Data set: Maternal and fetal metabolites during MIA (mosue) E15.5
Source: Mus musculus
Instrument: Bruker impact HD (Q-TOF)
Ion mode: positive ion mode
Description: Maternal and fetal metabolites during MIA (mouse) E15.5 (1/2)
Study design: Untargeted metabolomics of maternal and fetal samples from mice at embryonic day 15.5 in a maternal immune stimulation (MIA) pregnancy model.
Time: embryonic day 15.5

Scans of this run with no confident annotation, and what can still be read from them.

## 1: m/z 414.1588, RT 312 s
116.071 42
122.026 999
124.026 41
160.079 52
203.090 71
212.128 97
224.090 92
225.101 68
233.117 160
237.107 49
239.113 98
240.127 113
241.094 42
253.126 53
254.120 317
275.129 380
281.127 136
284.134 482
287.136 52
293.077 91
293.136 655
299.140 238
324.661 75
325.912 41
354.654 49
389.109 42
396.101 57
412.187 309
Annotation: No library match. No formula scored well.

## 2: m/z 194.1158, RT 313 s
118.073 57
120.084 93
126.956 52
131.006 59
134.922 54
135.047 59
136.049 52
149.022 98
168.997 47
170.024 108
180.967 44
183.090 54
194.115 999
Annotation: Tentative composition C11H16NO2+. This scan alone may not settle the call.

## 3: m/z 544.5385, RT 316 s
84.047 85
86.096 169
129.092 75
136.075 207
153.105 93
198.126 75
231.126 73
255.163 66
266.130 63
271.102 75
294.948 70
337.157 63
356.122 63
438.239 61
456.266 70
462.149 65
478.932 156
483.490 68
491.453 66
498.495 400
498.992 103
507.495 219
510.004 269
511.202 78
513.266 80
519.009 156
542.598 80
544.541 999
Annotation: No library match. No formula scored well. Losses from the precursor: C2H6O to 498.495. Fragments with one fitting formula: 86.096 C5H12N+.

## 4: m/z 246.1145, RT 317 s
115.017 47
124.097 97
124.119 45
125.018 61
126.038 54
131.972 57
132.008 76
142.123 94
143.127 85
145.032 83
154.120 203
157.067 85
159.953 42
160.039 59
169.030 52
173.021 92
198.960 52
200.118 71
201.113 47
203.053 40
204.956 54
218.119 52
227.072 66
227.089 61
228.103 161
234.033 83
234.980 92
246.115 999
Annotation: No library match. No formula scored well. Losses from the precursor: H2O to 228.103, CO to 218.119. Fragments with one fitting formula: 142.123 C8H16NO+.

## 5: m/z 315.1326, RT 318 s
132.010 64
134.999 30
183.089 55 C12H11N2+
195.087 26
197.109 48
199.115 33
210.092 40
211.086 106 C13H11N2O+
212.089 69 C10H14NO4+
218.984 27
227.117 541 C14H15N2O+
228.117 96
232.933 27
241.133 30 C15H17N2O+
253.132 35 C16H17N2O+
254.116 35 C16H16NO2+
254.142 44
255.114 304
256.120 66
269.126 143 C16H17N2O2+
270.134 31
287.138 384 C16H19N2O3+
288.138 122
297.122 255 C17H17N2O3+
298.129 74
298.145 95
299.147 35
315.133 999 precursor
Annotation: Tentatively C=CC1=C(C)C(=O)NC1=Cc1[nH]c(C=O)c(CCC(=O)O)c1C or a related isomer (C17H18N2O4, [M+H]+).
Chance of each structure for C17H18N2O4 [M+H]+: C=CC1=C(C)C(=O)NC1=Cc1[nH]c(C=O)c(CCC(=O)O)c1C (41%); C=CC1=C(C)C(=Cc2[nH]c(C=O)c(CCC(=O)O)c2C)NC1=O (23%); something else (36%)

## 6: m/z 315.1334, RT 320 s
152.070 76 C8H10NO2+
158.094 51 C11H12N+
167.071 56
169.076 41 C11H9N2+
181.084 53 C10H13O3+
183.096 44
184.100 148
186.089 40 C12H12NO+
199.120 91
200.107 46
211.083 118 C13H11N2O+
212.093 102
219.997 44
225.102 106 C14H13N2O+
226.110 99
227.117 468 C14H15N2O+
228.121 105
241.131 67 C15H17N2O+
255.029 49
255.111 570 C15H15N2O2+
256.115 53
269.127 167 C16H17N2O2+
270.132 43
287.138 695 C16H19N2O3+
288.143 181
297.122 603 C17H17N2O3+
298.124 98
315.133 999 precursor
Annotation: Tentatively C=CC1=C(C)C(=O)NC1=Cc1[nH]c(C=O)c(CCC(=O)O)c1C or a related isomer (C17H18N2O4, [M+H]+). Class: Tetrapyrroles and derivatives.
Chance of each structure for C17H18N2O4 [M+H]+: C=CC1=C(C)C(=O)NC1=Cc1[nH]c(C=O)c(CCC(=O)O)c1C (41%); C=CC1=C(C)C(=Cc2[nH]c(C=O)c(CCC(=O)O)c2C)NC1=O (23%); something else (36%)

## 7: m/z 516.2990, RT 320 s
126.020 107 C2H8NO3S+
128.024 61
133.100 58 C10H13+
147.114 92
159.111 94
161.131 56 C12H17+
175.108 82
195.116 72 C15H15+
199.146 51 C15H19+
208.059 77 C10H10NO4+
209.129 51 C16H17+
211.143 52
248.097 52
255.206 54
265.144 51 C12H25O4S+
314.137 70
319.242 90
337.255 228
338.262 56
355.261 83 C24H35O2+
356.269 76
462.266 519 C26H40NO4S+
463.269 132
480.281 999
481.282 334
498.284 101 C26H44NO6S+
506.658 51
516.298 129 precursor
Annotation: Ion formula C26H46NO7S+; adduct and structure open. Class: Steroids and steroid derivatives.

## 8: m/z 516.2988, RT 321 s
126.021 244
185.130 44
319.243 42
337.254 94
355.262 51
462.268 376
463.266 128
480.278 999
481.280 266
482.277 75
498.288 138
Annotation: Ion formula C26H46NO7S+; adduct and structure open.

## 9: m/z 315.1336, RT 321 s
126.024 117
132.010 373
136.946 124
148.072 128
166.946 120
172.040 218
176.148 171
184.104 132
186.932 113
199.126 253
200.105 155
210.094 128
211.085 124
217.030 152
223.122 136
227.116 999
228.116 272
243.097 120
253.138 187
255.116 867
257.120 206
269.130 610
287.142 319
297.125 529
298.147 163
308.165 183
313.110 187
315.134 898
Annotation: Tentative composition C17H19N2O4+.

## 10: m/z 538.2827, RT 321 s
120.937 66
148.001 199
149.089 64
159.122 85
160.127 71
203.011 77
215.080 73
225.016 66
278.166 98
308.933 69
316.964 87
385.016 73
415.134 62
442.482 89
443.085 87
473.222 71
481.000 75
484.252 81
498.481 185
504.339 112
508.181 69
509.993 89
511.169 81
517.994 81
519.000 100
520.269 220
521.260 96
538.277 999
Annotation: Ion formula C26H45NNaO7S+; adduct and structure open. This scan alone may not settle the call.

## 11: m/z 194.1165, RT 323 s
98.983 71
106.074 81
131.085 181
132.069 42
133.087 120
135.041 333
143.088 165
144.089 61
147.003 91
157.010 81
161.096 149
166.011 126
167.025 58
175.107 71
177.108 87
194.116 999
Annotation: Likely formula C11H15NO2 ([M+H]+, ion C11H16NO2+).

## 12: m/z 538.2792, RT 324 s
86.094 112
142.126 53
148.002 605
157.138 49
198.122 55
199.067 47
202.012 44
302.067 55 C12H16NO6S+
303.180 49 C15H27O6+
349.010 44
395.276 46
404.988 47
449.042 55
466.142 55
470.275 56
474.182 60
480.279 46
484.242 177
492.004 50
498.496 199
502.254 311
507.507 100
520.269 161 C26H43NNaO6S+
522.276 52
522.838 52
529.310 47
536.107 60
538.279 999 precursor
Annotation: Likely formula C26H45NO7S ([M+Na]+, ion C26H45NNaO7S+). Class: Steroids and steroid derivatives.

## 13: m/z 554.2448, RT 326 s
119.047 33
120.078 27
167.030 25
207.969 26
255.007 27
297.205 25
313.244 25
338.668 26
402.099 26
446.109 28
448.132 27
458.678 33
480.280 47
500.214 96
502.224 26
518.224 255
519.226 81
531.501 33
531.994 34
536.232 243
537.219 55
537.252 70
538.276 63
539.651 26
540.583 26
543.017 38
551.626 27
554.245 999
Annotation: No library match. Tentative formulas, best first: C34H37NO4P+ (54% of fragment height); C27H37N3NaO8+ (54% of fragment height). Under C34H37NO4P+: fragment formulas: 537.219 C34H34O4P+, 536.232 C34H35NO3P+, 119.047 C8H7O+. Losses from the precursor: NH3 to 537.219, H2O to 536.232, 2 H2O to 518.224.

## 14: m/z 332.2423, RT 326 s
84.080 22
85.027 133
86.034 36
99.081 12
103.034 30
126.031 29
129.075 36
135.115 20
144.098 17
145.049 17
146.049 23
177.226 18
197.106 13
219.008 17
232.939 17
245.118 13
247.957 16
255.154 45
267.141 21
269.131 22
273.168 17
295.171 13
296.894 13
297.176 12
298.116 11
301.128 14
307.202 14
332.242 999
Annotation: A weak lead: CAR 10:0;O, C17H33NO5, [M+H]+.

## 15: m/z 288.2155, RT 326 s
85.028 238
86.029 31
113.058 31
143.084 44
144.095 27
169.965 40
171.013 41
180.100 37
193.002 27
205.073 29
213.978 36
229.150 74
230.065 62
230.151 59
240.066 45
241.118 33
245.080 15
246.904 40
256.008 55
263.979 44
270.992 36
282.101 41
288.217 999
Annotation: Ion formula C15H30NO4+; adduct and structure open.

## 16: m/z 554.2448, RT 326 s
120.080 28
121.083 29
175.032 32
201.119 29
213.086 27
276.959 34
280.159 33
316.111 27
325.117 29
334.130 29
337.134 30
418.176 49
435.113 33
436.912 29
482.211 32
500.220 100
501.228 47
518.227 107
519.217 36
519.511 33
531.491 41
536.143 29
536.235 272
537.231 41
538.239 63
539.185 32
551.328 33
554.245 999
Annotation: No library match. No formula scored well. Losses from the precursor: H2O to 536.235. Fragments with one fitting formula: 120.080 C8H10N+.

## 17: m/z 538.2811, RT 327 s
86.096 67 C5H12N+
122.028 54
130.064 52 C9H8N+
148.002 873
150.002 116 C3H4NO6+
181.115 64
210.054 54
238.108 73 C9H20NO4S+
299.119 52
371.098 54
379.154 64 C18H28NaO5S+
395.246 51
395.480 83
442.508 55
454.291 54
459.228 57
482.295 60
484.239 83
498.264 52
498.499 183
499.244 52
502.193 52
502.250 305
503.264 150
510.003 70
520.270 266 C26H43NNaO6S+
536.256 118
538.280 999 precursor
Annotation: Tentatively Taurocholic acid, CC(CCC(=O)NCCS(=O)(=O)O)C1CCC2C3C(O)CC4CC(O)CCC4(C)C3CC(O)C12C or a related isomer (C26H45NO7S, [M+Na]+). Class: Steroids and steroid derivatives.
Chance of each structure for C26H45NO7S [M+Na]+: taurohyocholic acid, CC(CCC(=O)NCCS(=O)(=O)O)C1CCC2C3C(O)C(O)C4CC(O)CCC4(C)C3CCC12C (8%); CC(CCC(=O)NCCS(=O)(=O)O)C1CCC2C3CC(O)C4CC(O)CCC4(C)C3CC(O)C12C (6%); CC(CCC(=O)NCCS(=O)(=O)O)C1CCC2C3(O)CCC4CC(O)CCC4(C)C3CC(O)C12C (5%); Taurocholic acid, CC(CCC(=O)NCCS(=O)(=O)O)C1CCC2C3C(O)CC4CC(O)CCC4(C)C3CC(O)C12C (4%); something else (77%)

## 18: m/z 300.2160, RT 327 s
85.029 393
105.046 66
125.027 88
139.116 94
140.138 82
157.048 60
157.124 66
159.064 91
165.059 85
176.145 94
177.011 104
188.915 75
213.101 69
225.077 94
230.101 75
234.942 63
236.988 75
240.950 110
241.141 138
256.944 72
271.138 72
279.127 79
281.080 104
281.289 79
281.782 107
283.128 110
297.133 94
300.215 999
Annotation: Tentative composition C16H30NO4+.

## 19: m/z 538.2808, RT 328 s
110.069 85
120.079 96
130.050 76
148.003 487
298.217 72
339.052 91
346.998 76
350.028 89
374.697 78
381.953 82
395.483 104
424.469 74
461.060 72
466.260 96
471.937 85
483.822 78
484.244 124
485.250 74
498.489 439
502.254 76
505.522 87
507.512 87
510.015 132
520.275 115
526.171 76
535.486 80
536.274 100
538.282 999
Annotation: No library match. No formula scored well. Losses from the precursor: 3 H2O to 484.244. Fragments with one fitting formula: 120.079 C8H10N+.
